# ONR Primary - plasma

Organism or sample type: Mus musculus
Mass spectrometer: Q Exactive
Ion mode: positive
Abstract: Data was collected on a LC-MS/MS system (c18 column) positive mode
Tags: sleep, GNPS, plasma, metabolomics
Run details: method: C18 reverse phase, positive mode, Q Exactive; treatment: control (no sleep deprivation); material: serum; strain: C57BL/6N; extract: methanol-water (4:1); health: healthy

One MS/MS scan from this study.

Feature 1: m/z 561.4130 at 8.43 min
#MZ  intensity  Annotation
59.015  3
61.968  3
67.055  4  C5H7+
69.070  5  C5H9+
72.068  3
81.070  5  C6H9+
83.049  5  C5H7O+
95.086  21  C7H11+
111.044  16  C6H7O2+
129.055  5  C6H9O3+
139.038  3
382.997  4
444.159  4
561.411  100  C32H58NaO6+ precursor
Interpretation: Best ion formula, uncertain: C32H58NaO6+. A better scan would help confirm this. (p = 0.70)
